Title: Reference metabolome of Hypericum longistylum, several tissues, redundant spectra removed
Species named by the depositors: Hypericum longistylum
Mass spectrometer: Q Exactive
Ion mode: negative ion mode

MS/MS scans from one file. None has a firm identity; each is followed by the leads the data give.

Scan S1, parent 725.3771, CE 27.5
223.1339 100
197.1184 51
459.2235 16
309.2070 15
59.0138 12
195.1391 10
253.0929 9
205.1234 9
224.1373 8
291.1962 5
Small ions: 59.0138 C2H3O2-. Tentative formulas, best first: C37H57O14- (score 0.24, explains 93%). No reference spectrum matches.

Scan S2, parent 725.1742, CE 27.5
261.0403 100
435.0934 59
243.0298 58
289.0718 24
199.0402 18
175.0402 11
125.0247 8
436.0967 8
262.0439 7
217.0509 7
Small ions: 125.0247 C6H5O3-. Tentative formulas, best first: C35H33O17- (score 0.42, explains 97%); C23H37N2O24- (score 0.31, explains 100%). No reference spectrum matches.

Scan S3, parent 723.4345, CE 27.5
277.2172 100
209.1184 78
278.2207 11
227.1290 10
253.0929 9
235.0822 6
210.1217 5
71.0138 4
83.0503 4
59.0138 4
Tentative formulas, best first: C38H64N2O9P- (score 0.16, explains 100%). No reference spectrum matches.

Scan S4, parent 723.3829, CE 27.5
209.1184 100 C12H17O3-
201.1134 21 C10H17O4-
227.1290 15 C12H19O4-
253.0929 8 C9H17O8-
210.1217 8
61.9883 7
445.2077 6 C21H33O10-
83.0503 4
163.1131 3
235.0821 3
Ion formula probably C34H59O16-.

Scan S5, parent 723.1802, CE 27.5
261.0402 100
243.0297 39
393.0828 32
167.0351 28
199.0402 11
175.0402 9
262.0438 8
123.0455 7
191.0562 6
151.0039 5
Small ions: 123.0455 C7H7O2-. Tentative formulas, best first: C25H39O24- (score 0.15, explains 100%); C29H39O19S- (score 0.09, explains 100%). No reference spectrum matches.

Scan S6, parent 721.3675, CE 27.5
689.3412 100 C33H53O15-
209.1184 60 C12H17O3-
225.1133 39 C12H17O4-
207.1028 24 C12H15O3-
690.3438 23
243.1238 20 C12H19O5-
181.1236 19 C11H17O2-
171.1029 19 C9H15O3-
99.0090 18 C4H3O3-
61.9883 17
Ion formula probably C34H57O16-.

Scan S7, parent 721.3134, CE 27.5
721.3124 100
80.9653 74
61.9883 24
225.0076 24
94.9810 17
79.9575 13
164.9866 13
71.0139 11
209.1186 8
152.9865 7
Small ions: 71.0139 C3H3O2-. No formula scored well. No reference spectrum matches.

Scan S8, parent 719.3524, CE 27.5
687.3253 100 C33H51O15-
209.1184 72 C12H17O3-
197.1184 65 C11H17O3-
61.9883 32
719.3557 25 precursor
688.3286 21
179.1080 9 C11H15O2-
83.0504 6 C5H7O-
71.0139 6 C3H3O2-
59.0138 6 C2H3O2-
Ion formula probably C34H55O16-.
